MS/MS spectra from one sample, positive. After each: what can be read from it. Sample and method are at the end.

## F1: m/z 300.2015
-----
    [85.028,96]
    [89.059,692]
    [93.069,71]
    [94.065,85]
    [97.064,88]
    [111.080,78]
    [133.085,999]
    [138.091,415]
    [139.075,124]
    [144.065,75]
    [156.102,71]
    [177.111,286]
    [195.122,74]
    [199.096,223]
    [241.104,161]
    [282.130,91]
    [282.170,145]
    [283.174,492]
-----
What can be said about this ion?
Best ion formula, uncertain: C12H30NO7+. Retention 2.3 min.
Peak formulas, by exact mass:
- 283.174: C12H27O7+ loss of NH3
- 195.122: C8H19O5+
- 156.102: C8H14NO2+
- 139.075: C8H11O2+
- 111.080: C7H11O+
- 97.064: C6H9O+
- 93.069: C7H9+
- 89.059: C4H9O2+
- 85.028: C4H5O2+

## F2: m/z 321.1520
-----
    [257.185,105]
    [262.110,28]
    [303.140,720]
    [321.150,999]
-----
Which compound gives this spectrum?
Best ion formula, uncertain: C17H22NO5+. The selected precursor is its M+1 isotope peak. Retention 2.5 min.

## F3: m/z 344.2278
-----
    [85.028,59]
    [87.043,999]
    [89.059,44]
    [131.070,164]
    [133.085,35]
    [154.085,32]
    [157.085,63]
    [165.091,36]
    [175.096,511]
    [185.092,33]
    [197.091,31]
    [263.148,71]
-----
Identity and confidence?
[M+NH4]+ of C14H30O8, probably heptaethylene glycol, OCCOCCOCCOCCOCCOCCOCCO. Retention 2.4 min.
Candidates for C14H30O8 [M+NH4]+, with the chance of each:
- heptaethylene glycol, OCCOCCOCCOCCOCCOCCOCCO 0.79
- none of these 0.21
Peak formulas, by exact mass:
- 263.148: C12H23O6+ loss of C2H11NO2
- 175.096: C8H15O4+
- 157.085: C8H13O3+
- 131.070: C6H11O3+
- 89.059: C4H9O2+ (piece *CCOCCO)
- 87.043: C4H7O2+
- 85.028: C4H5O2+

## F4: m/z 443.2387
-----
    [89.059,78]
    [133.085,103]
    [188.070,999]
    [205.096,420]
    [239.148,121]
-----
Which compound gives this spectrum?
Tentative formulas, best first: C21H35N2O8+ 0.74. Under C21H35N2O8+: fragments: 239.148 C10H23O6+, 205.096 C11H13N2O2+, 188.070 C11H10NO2+, 89.059 C4H9O2+. Retention 2.2 min.

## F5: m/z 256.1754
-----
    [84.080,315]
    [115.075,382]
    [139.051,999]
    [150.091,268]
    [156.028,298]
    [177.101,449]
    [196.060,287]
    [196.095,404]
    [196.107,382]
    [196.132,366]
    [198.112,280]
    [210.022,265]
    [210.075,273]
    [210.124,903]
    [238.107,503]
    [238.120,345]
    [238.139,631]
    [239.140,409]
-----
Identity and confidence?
No confident match or formula. Retention 2.2 min.

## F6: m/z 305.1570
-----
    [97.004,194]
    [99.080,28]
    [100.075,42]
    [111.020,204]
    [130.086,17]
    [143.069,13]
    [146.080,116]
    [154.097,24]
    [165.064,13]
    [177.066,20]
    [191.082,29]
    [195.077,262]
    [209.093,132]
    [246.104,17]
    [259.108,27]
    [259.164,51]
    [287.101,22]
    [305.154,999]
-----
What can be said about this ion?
Ion formula C12H26NaO7+; adduct and structure open. Another ion of the same compound would help confirm this. Retention 2.3 min.

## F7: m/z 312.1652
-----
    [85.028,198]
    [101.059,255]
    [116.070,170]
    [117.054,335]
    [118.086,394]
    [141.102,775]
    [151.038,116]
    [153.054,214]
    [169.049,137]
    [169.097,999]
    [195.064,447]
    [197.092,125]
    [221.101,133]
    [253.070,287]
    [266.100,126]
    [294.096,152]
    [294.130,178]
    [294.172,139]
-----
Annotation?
Best ion formula, uncertain: C12H26NO8+. This scan alone may not settle the call. Retention 2.3 min.

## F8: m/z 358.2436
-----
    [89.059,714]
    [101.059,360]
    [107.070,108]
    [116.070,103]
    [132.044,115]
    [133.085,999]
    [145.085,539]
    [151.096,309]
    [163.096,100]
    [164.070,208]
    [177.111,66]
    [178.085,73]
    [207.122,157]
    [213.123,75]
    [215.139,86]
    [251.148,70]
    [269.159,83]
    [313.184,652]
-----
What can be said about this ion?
Best ion formula, uncertain: C15H36NO8+. Retention 2.4 min.
Peak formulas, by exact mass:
- 313.184: C13H29O8+ loss of C2H7N
- 269.159: C11H25O7+ loss of C4H11NO
- 178.085: C10H12NO2+
- 177.111: C8H17O4+
- 164.070: C9H10NO2+
- 163.096: C7H15O4+
- 151.096: C6H15O4+
- 145.085: C7H13O3+
- 107.070: C4H11O3+
- 101.059: C5H9O2+
- 89.059: C4H9O2+

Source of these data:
Source given for the study: environmental samples
Mass spectrometer: LTQ Orbitrap Elite
Study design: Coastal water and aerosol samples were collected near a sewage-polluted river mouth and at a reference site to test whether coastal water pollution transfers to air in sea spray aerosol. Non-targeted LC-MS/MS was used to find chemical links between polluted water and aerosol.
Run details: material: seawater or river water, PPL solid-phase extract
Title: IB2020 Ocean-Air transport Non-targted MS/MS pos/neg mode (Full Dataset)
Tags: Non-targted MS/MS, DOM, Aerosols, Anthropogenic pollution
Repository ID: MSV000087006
